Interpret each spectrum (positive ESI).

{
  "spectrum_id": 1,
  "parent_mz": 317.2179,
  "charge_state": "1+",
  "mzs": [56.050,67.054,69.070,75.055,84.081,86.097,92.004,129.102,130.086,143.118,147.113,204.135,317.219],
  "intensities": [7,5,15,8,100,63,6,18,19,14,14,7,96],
  "ion": ["C3H6N+","C5H7+","C5H9+","C2H7N2O+","C5H10N+","C5H12N+","","C6H13N2O+","C6H12NO2+","C7H15N2O+","C6H15N2O2+","C8H18N3O3+","C14H29N4O4+ precursor"]
}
[M+H]+ of C14H28N4O4; a weak lead is glycylisoleucyllysine, CCC(C)C(NC(=O)CN)C(=O)NC(CCCCN)C(=O)O or something close to it. Likely class: Polypeptides. It comes off at 931 s. CE 53.
Chance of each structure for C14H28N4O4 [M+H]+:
- glycylisoleucyllysine, CCC(C)C(NC(=O)CN)C(=O)NC(CCCCN)C(=O)O 9%
- glycylleucyllysine, CC(C)CC(NC(=O)CN)C(=O)NC(CCCCN)C(=O)O 4%
- none of these 87%

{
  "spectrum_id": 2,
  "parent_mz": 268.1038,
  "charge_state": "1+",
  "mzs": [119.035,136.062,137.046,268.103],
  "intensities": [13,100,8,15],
  "ion": ["C5H3N4+","C5H6N5+ protonated adenine","C5H5N4O+","C10H14N5O4+ precursor"]
}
[M+H]+ of C10H13N5O4, probably Adenosine, Nc1ncnc2c1ncn2C1OC(CO)C(O)C1O. Likely class: Purine nucleosides. It comes off at 928 s. CE 53.
Chance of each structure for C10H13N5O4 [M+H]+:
- Adenosine, Nc1ncnc2c1ncn2C1OC(CO)C(O)C1O 84%
- none of these 16%

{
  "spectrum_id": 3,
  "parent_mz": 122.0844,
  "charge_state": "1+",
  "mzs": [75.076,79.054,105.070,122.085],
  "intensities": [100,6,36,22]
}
Small ions: 79.054 C6H7+. It comes off at 924 s. CE 53.

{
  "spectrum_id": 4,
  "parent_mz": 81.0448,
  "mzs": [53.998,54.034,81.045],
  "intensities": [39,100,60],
  "ion": ["","C3H4N+ (HCN lost)","C4H5N2+ precursor"]
}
Ion C4H5N2+, likely [M+H]+ of C4H4N2; structure open. It comes off at 930 s. CE 53.
Chance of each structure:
- Pyrimidine, c1cncnc1 as [M+H]+ 34%
- 1H-imidazol-5-ylmethanol, OCc1cnc[nH]1 as [M+H-H2O]+ 7%
- Pyrazine, c1cnccn1 as [M+H]+ 3%
- none of these 56%

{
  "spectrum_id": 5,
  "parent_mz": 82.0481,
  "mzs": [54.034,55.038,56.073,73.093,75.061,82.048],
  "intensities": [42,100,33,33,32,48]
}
Composition C4H5N2+; not identified further. What was isolated is the M+1 isotope of that ion. It comes off at 934 s. CE 53.

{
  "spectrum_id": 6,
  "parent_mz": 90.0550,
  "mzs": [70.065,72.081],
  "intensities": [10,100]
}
Composition C3H8NO2+; not identified further. Much of the strong signal is not assigned to this ion. It comes off at 930 s. CE 53.

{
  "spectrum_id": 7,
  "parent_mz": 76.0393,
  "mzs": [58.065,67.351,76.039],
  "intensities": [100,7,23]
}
Composition C2H6NO2+; not identified further. This scan alone may not settle the call. Much of the strong signal is not assigned to this ion. It comes off at 934 s. CE 53.

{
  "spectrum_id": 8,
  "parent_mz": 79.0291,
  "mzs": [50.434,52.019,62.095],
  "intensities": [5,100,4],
  "ion": ["","C3H2N+ (HCN lost)",""]
}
Composition C4H3N2+; not identified further. This scan alone may not settle the call. It comes off at 928 s. CE 53.

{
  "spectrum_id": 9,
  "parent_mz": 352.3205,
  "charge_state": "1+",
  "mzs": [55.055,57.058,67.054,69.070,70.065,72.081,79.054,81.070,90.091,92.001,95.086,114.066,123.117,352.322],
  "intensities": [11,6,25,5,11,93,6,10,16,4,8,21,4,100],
  "ion": ["C4H7+","","C5H7+","C5H9+","C4H8N+","C4H10N+","C6H7+","C6H9+","C4H12NO+","","C7H11+","","C9H15+","C22H42NO2+ precursor"]
}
[M+H]+ of C22H41NO2; a weak lead is 2-(dimethylamino)ethyl (9Z,12Z)-octadeca-9,12-dienoate, CCCCCC=CCC=CCCCCCCCC(=O)OCCN(C)C or something close to it. Likely class: Fatty Acyls. It comes off at 937 s. CE 53.
Chance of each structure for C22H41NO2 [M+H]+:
- 2-(dimethylamino)ethyl (9Z,12Z)-octadeca-9,12-dienoate, CCCCCC=CCC=CCCCCCCCC(=O)OCCN(C)C 56%
- N-(1-hydroxybutan-2-yl)octadeca-9,12-dienamide, CCCCCC=CCC=CCCCCCCCC(=O)NC(CC)CO 5%
- none of these 39%

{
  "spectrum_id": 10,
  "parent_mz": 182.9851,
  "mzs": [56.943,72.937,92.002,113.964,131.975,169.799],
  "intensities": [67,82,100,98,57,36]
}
Reads as inorganic or metal-containing ion. It comes off at 931 s. CE 53.

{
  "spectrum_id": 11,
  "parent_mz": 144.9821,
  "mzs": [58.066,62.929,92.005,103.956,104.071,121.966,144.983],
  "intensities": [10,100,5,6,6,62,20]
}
Reads as inorganic or metal-containing ion. It comes off at 937 s. CE 53.

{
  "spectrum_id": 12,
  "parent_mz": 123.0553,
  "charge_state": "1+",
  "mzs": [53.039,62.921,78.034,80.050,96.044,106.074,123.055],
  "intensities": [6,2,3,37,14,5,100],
  "ion": ["C4H5+ (C2H2N2O lost)","","C5H4N+ (CH3NO lost)","C5H6N+ (HNCO lost)","C5H6NO+ (HCN lost)","","C6H7N2O+ precursor"]
}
[M+H]+ of C6H6N2O; best candidate, uncertain: Nicotinamide, NC(=O)c1cccnc1. Likely class: Pyridines and derivatives. It comes off at 927 s. CE 53.
Chance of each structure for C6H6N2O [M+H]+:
- Nicotinamide, NC(=O)c1cccnc1 63%
- none of these 37%

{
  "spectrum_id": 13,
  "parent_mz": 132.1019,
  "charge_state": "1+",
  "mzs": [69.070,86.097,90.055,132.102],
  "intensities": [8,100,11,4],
  "ion": ["C5H9+ (CH5NO2 lost)","C5H12N+ (CH2O2 lost)","C3H8NO2+ (C3H6 lost)","C6H14NO2+ precursor"]
}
[M+H]+ of C6H13NO2; a weak lead is Leucine, CC(C)CC(N)C(=O)O or something close to it. It comes off at 937 s. CE 53.
Chance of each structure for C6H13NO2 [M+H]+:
- Leucine, CC(C)CC(N)C(=O)O 55%
- Isoleucine, CCC(C)C(N)C(=O)O 6%
- none of these 39%

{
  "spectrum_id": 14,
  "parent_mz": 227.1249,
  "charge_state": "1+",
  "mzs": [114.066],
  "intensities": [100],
  "ion": ["C4H8N3O+"]
}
Composition C8H15N6O2+; not identified further. This scan alone may not settle the call. It comes off at 937 s. CE 53.

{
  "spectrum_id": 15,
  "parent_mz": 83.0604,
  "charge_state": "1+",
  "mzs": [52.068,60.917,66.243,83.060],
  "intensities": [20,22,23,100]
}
Composition C4H7N2+; not identified further. This scan alone may not settle the call. It comes off at 933 s. CE 53.

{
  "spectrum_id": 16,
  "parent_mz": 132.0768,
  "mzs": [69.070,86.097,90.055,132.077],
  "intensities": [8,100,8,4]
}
Composition C4H10N3O2+; not identified further. Much of the strong signal is not assigned to this ion. The spectrum may be mixed. It comes off at 925 s. CE 53.

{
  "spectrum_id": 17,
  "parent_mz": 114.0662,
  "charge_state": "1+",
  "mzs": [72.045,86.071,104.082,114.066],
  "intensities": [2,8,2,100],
  "ion": ["C3H6NO+ (CH2N2 lost)","C3H8N3+ (CO lost)","","C4H8N3O+ precursor"]
}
[M+H]+ of C4H7N3O, probably Creatinine, CN1CC(=O)NC1=N. It comes off at 937 s. CE 53.
Chance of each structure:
- Creatinine, CN1CC(=O)NC1=N as [M+H]+ 71%
- Creatine, CN(CC(=O)O)C(=N)N as [M+H-H2O]+ 5%
- none of these 24%

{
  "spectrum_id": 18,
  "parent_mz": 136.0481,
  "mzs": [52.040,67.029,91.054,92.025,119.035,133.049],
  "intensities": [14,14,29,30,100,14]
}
Small ions: 92.025 C4H2N3+, 67.029 C3H3N2+. The spectrum may be mixed. It comes off at 928 s. CE 53.

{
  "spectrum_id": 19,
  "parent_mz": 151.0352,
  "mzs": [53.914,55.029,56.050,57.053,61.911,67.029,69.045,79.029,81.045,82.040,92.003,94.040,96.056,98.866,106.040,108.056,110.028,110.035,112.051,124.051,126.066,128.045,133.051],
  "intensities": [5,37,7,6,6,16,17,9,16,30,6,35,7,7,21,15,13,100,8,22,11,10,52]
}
Small ions: 112.051 C4H6N3O+, 96.056 C4H6N3+, 82.040 C3H4N3+, 81.045 C4H5N2+. The spectrum may be mixed. It comes off at 937 s. CE 53.

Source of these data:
Acquired on: Thermo Q Exactive Orbitrap
Run type: pooled QC
This injection: material: Duodenum; sample source: Quality Control; chromatography: HILIC; Merck SeQuant ZIC-HILIC (150 x 2.1 mm, 5 µm); treatment group: Quality Control
Data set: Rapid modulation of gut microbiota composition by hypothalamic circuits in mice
